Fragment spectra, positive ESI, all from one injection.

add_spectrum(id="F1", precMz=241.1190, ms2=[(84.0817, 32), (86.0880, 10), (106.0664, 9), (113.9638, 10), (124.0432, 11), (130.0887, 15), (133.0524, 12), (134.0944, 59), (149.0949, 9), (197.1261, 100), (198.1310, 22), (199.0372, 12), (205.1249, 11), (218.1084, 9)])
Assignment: Ion formula probably C11H17N2O4+. This scan alone may not settle the call. Retention time: 1.3 min.

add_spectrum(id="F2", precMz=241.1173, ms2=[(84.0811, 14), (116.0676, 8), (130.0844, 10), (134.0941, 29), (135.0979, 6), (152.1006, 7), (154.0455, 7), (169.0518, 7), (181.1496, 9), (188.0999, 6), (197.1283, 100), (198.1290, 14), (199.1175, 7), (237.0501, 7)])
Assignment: Ion formula probably C11H17N2O4+. Retention time: 1.4 min.
Peak formulas, by exact mass: 197.1283 C10H17N2O2+ (CO2 lost); 84.0811 C5H10N+

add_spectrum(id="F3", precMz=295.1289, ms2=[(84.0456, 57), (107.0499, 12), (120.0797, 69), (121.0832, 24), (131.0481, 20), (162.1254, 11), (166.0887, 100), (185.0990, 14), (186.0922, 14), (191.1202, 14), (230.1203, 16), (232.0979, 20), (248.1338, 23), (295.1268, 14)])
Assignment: The ion is C14H19N2O5+. Retention time: 1.4 min.

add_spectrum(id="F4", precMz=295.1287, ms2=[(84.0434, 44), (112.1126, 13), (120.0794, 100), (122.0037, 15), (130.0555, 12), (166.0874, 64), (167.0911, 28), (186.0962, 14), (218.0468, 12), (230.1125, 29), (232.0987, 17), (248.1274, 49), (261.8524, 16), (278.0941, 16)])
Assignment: Tentatively Glutamylphenylalanine, NC(CCC(=O)NC(Cc1ccccc1)C(=O)O)C(=O)O (C14H18N2O5, [M+H]+). Retention time: 1.4 min.

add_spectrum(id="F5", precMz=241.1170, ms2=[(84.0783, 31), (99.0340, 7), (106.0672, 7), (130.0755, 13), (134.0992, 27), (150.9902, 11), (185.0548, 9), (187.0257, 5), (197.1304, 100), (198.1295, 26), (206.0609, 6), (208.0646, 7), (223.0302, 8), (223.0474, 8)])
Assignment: Ion formula probably C11H17N2O4+. This scan alone may not settle the call. Retention time: 1.4 min.

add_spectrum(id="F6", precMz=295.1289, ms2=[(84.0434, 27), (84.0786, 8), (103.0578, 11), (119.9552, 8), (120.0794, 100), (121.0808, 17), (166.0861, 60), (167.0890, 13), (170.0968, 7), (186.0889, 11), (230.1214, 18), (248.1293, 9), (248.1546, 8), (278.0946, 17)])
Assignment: Tentatively Glutamylphenylalanine, NC(CCC(=O)NC(Cc1ccccc1)C(=O)O)C(=O)O (C14H18N2O5, [M+H]+). Likely class: Carboxylic acids and derivatives. Retention time: 1.4 min.
Peak formulas, by exact mass: 170.0968 C12H12N+; 166.0861 C9H12NO2+; 120.0794 C8H10N+; 84.0434 C4H6NO+
Possible structures for C14H18N2O5 [M+H]+ (probability): Glutamylphenylalanine, NC(CCC(=O)NC(Cc1ccccc1)C(=O)O)C(=O)O 0.58; not listed 0.42

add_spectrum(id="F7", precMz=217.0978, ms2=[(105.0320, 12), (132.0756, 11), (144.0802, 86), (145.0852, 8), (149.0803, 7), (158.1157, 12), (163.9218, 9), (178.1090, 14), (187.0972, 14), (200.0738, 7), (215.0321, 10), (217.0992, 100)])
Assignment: Tentative formulas, best first: C12H13N2O2+, score 0.98. Top candidate: [M+H]+ of C12H12N2O2. Assuming C12H13N2O2+: fragments: 144.0802 C10H10N+, 105.0320 C7H5O+. Retention time: 1.4 min.

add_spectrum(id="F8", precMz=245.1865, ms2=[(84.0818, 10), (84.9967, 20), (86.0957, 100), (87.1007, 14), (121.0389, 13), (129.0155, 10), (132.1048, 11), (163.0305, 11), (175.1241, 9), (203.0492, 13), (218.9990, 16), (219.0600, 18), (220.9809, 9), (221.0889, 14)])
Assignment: Tentatively Leucylleucine, CC(C)CC(N)C(=O)NC(CC(C)C)C(=O)O or a related isomer (C12H24N2O3, [M+H]+). Retention time: 1.6 min.

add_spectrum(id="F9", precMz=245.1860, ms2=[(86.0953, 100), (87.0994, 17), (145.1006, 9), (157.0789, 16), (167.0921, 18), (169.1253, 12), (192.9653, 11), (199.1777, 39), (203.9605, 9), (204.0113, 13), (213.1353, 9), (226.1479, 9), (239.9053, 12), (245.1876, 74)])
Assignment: Low-mass fragments fit 86.0953 C5H12N+. Often a marker: 86.0953 (leucine or isoleucine immonium); isomers are possible. Retention time: 1.6 min.

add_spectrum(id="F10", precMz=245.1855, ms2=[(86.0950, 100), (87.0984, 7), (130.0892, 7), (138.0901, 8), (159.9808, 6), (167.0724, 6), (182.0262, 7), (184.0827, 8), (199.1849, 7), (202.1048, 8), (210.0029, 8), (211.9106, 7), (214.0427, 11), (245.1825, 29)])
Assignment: Tentatively Leucylleucine, CC(C)CC(N)C(=O)NC(CC(C)C)C(=O)O or a related isomer (C12H24N2O3, [M+H]+). Likely class: Carboxylic acids and derivatives. Retention time: 1.6 min.
Peak formulas, by exact mass: 245.1825 precursor; 86.0950 C5H12N+
Possible structures for C12H24N2O3 [M+H]+ (probability): Leucylleucine, CC(C)CC(N)C(=O)NC(CC(C)C)C(=O)O 0.21; H-Leu-Ile-OH, CCC(C)C(NC(=O)C(N)CC(C)C)C(=O)O 0.12; H-Ile-Leu-OH, CCC(C)C(N)C(=O)NC(CC(C)C)C(=O)O 0.07; 2-(2-aminohexanoylamino)-4-methylpentanoic acid, CCCCC(N)C(=O)NC(CC(C)C)C(=O)O 0.05; not listed 0.55

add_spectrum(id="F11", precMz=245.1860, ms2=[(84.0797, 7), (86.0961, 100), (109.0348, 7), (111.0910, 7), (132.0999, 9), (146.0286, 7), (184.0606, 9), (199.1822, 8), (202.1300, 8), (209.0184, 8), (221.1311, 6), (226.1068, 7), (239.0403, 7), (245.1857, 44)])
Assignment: Tentatively Leucylleucine, CC(C)CC(N)C(=O)NC(CC(C)C)C(=O)O or a related isomer (C12H24N2O3, [M+H]+). Likely class: Carboxylic acids and derivatives. Retention time: 1.7 min.
Peak formulas, by exact mass: 245.1857 precursor; 111.0910 C6H11N2+; 86.0961 C5H12N+; 84.0797 C5H10N+
Possible structures for C12H24N2O3 [M+H]+ (probability): Leucylleucine, CC(C)CC(N)C(=O)NC(CC(C)C)C(=O)O 0.23; H-Leu-Ile-OH, CCC(C)C(NC(=O)C(N)CC(C)C)C(=O)O 0.13; 2-(2-aminohexanoylamino)-4-methylpentanoic acid, CCCCC(N)C(=O)NC(CC(C)C)C(=O)O 0.08; H-Ile-Leu-OH, CCC(C)C(N)C(=O)NC(CC(C)C)C(=O)O 0.06; not listed 0.50

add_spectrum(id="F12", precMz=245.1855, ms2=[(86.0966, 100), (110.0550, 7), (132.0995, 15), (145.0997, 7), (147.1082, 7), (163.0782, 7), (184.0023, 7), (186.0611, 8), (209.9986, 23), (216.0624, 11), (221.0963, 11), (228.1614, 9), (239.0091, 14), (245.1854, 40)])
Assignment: Likely formula C12H24N2O3 ([M+H]+, ion C12H25N2O3+). Likely class: Carboxylic acids and derivatives. Retention time: 1.7 min.
Peak formulas, by exact mass: 245.1854 precursor; 145.0997 C11H13+; 86.0966 C5H12N+
Possible structures for C12H24N2O3 [M+H]+ (probability): Leucylleucine, CC(C)CC(N)C(=O)NC(CC(C)C)C(=O)O 0.09; H-Leu-Ile-OH, CCC(C)C(NC(=O)C(N)CC(C)C)C(=O)O 0.06; not listed 0.85

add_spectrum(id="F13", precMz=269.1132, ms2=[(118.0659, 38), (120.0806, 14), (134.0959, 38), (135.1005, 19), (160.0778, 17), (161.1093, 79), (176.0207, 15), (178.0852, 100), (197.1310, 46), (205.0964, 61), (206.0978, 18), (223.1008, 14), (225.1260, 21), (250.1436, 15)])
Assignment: Likely formula C12H16N2O5 ([M+H]+, ion C12H17N2O5+). Retention time: 1.7 min.

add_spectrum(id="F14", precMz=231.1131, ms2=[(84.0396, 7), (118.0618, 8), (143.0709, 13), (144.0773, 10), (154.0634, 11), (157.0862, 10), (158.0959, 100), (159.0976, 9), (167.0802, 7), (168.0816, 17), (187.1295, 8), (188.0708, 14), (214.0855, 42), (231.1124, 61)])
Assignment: Likely Tetrahydroharman-3-carboxylic acid, CC1NC(C(=O)O)Cc2c1[nH]c1ccccc21 (C13H14N2O2, [M+H]+). Likely class: Harmala alkaloids. This scan alone may not settle the call. Retention time: 1.7 min.
Peak formulas, by exact mass: 231.1124 precursor; 214.0855 C13H12NO2+ (NH3 lost); 188.0708 C11H10NO2+ (C2H5N lost); 167.0802 C8H11N2O2+ (C5H4 lost); 158.0959 C11H12N+ (C2H3NO2 lost); 154.0634 C11H8N+ (C2H7NO2 lost)
Possible structures for C13H14N2O2 [M+H]+ (probability): Tetrahydroharman-3-carboxylic acid, CC1NC(C(=O)O)Cc2c1[nH]c1ccccc21 0.77; not listed 0.23

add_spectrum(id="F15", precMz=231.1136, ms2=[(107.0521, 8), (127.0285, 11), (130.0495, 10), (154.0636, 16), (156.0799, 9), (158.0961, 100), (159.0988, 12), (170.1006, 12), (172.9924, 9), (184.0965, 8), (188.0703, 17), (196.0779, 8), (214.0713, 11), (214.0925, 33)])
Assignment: Likely formula C13H14N2O2 ([M+H]+, ion C13H15N2O2+). Retention time: 1.7 min.
Peak formulas, by exact mass: 188.0703 C11H10NO2+ (C2H5N lost); 158.0961 C11H12N+ (C2H3NO2 lost); 156.0799 C11H10N+ (C2H5NO2 lost); 154.0636 C11H8N+ (C2H7NO2 lost)

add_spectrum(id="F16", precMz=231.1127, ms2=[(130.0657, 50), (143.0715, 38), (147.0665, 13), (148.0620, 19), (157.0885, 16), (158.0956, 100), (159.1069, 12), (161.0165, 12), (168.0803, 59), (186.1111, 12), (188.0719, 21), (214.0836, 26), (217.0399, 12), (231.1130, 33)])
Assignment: Likely formula C13H14N2O2 ([M+H]+, ion C13H15N2O2+). Retention time: 1.8 min.
Peak formulas, by exact mass: 231.1130 precursor; 168.0803 C12H10N+ (CH5NO2 lost); 158.0956 C11H12N+ (C2H3NO2 lost); 157.0885 C11H11N+•; 148.0620 C8H8N2O+•; 147.0665 C9H9NO+•; 143.0715 C10H9N+•; 130.0657 C9H8N+
Possible structures for C13H14N2O2 [M+H]+ (probability): Tetrahydroharman-3-carboxylic acid, CC1NC(C(=O)O)Cc2c1[nH]c1ccccc21 0.37; CC1Cc2c([nH]c3ccccc23)C(C(=O)O)N1 0.03; CC1NCC(C(=O)O)c2c1[nH]c1ccccc21 0.03; not listed 0.57

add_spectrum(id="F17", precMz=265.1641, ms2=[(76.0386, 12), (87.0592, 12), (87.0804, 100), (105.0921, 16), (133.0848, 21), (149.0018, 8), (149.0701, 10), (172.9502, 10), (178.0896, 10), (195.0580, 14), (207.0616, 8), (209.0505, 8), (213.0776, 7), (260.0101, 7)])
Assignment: Likely formula C12H24O6 ([M+H]+, ion C12H25O6+). Retention time: 1.8 min.
Peak formulas, by exact mass: 133.0848 C6H13O3+; 87.0804 C5H11O+
Possible structures for C12H24O6 [M+H]+ (probability): 18-Crown-6, C1COCCOCCOCCOCCOCCO1 0.14; not listed 0.86

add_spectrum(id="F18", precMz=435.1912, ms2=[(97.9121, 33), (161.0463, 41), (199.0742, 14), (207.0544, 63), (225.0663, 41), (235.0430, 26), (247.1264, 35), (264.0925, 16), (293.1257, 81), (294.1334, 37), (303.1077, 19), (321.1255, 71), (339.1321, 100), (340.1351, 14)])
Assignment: No confident match or formula. Retention time: 1.8 min.

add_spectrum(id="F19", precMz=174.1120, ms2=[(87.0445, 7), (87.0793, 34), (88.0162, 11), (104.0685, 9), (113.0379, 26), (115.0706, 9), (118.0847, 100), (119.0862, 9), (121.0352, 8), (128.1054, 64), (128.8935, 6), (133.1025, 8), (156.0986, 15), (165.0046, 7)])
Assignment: Likely formula C8H15NO3 ([M+H]+, ion C8H16NO3+). This scan alone may not settle the call. Retention time: 1.9 min.
Peak formulas, by exact mass: 128.1054 C7H14NO+ (CH2O2 lost); 118.0847 C5H12NO2+ (C3H4O lost); 87.0793 C5H11O+ (C3H5NO2 lost); 87.0445 C4H7O2+ (C4H9NO lost)

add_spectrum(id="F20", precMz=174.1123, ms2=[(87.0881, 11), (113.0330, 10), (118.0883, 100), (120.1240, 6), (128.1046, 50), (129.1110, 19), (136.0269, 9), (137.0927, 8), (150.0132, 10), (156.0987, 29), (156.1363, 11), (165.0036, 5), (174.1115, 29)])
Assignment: The ion is C8H16NO3+. This scan alone may not settle the call. Much of the strong signal is not assigned to this ion. Retention time: 1.9 min.

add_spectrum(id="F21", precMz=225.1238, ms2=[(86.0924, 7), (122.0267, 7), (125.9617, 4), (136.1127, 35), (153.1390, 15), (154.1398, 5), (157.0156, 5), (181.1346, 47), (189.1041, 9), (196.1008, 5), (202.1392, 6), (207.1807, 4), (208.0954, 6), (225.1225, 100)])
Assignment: Likely formula C11H16N2O3 ([M+H]+, ion C11H17N2O3+). Retention time: 2.1 min.

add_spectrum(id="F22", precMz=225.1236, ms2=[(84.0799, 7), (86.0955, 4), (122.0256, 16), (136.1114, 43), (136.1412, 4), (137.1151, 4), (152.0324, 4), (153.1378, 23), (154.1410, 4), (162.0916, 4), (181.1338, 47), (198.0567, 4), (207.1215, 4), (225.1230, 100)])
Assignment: Likely formula C11H16N2O3 ([M+H]+, ion C11H17N2O3+). Retention time: 2.1 min.
Peak formulas, by exact mass: 225.1230 precursor; 181.1338 C10H17N2O+ (CO2 lost); 162.0916 C10H12NO+ (CH5NO2 lost); 153.1378 C9H17N2+ (C2O3 lost); 136.1114 C9H14N+ (C2H3NO3 lost); 86.0955 C5H12N+; 84.0799 C5H10N+
Possible structures for C11H16N2O3 [M+H]+ (probability): NCCCCCn1c(C=O)ccc1C(=O)O (in silico) 0.12; not listed 0.88

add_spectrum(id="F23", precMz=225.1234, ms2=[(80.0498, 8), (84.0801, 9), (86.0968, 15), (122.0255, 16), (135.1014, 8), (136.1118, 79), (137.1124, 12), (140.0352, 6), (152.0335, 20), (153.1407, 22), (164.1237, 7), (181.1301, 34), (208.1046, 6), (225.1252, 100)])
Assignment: Low-mass fragments fit 136.1118 C9H14N+, 135.1014 C6H15O3+, 86.0968 C5H12N+, 84.0801 C5H10N+, 80.0498 C5H6N+. Often a marker: 86.0968 (leucine or isoleucine immonium); isomers are possible. Retention time: 2.2 min.

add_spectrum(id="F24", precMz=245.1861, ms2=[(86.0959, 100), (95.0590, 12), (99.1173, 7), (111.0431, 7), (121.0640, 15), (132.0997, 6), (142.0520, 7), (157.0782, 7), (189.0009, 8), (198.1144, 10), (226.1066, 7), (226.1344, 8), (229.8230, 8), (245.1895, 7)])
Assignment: Likely formula C12H24N2O3 ([M+H]+, ion C12H25N2O3+). Likely class: Carboxylic acids and derivatives. Retention time: 2.2 min.
Peak formulas, by exact mass: 121.0640 C8H9O+; 111.0431 C6H7O2+; 99.1173 C7H15+; 95.0590 C5H7N2+; 86.0959 C5H12N+
Possible structures for C12H24N2O3 [M+H]+ (probability): Leucylleucine, CC(C)CC(N)C(=O)NC(CC(C)C)C(=O)O 0.23; H-Leu-Ile-OH, CCC(C)C(NC(=O)C(N)CC(C)C)C(=O)O 0.07; H-Ile-Leu-OH, CCC(C)C(N)C(=O)NC(CC(C)C)C(=O)O 0.03; not listed 0.67

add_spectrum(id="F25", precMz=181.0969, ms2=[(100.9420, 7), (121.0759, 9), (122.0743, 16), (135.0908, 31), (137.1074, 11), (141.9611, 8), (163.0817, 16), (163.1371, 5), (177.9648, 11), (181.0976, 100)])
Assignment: The ion is C9H13N2O2+. Retention time: 2.2 min.

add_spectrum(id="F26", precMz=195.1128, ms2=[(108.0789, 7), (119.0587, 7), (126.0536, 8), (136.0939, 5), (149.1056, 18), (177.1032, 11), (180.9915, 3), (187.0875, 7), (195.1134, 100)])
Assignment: The ion is C10H15N2O2+. This scan alone may not settle the call. Retention time: 2.2 min.

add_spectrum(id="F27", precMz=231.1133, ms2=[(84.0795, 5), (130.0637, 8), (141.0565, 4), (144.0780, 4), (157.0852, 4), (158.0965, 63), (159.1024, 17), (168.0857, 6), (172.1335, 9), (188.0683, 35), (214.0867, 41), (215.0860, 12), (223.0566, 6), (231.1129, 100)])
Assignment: Likely formula C13H14N2O2 ([M+H]+, ion C13H15N2O2+). Retention time: 2.2 min.
Peak formulas, by exact mass: 231.1129 precursor; 214.0867 C13H12NO2+ (NH3 lost); 158.0965 C11H12N+ (C2H3NO2 lost); 130.0637 C9H8N+; 84.0795 C5H10N+
Possible structures for C13H14N2O2 [M+H]+ (probability): Tetrahydroharman-3-carboxylic acid, CC1NC(C(=O)O)Cc2c1[nH]c1ccccc21 0.15; CC1Cc2c([nH]c3ccccc23)C(C(=O)O)N1 0.04; not listed 0.81

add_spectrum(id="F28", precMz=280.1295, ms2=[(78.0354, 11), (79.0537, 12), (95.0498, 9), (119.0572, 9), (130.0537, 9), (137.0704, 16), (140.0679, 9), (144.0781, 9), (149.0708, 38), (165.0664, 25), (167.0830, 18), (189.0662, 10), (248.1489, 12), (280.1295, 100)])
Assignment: Mass differences fit C3H9NO2 to 189.0662. Low-mass fragments fit 95.0498 C6H7O+, 79.0537 C6H7+. Retention time: 2.2 min.

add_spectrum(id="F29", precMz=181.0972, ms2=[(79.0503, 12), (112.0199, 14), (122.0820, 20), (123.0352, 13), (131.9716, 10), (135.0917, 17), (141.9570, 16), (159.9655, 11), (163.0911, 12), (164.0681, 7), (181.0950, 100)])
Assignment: Ion formula probably C9H13N2O2+. Retention time: 2.2 min.

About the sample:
Organism or sample type: Homo sapiens
Instrument: maXis
Clinical group: healthy
Extract: methanol-water (1:1)
Material: feces
Method: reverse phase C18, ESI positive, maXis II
Title: twin study
Tags: fecal, NAFLD, twins
Repository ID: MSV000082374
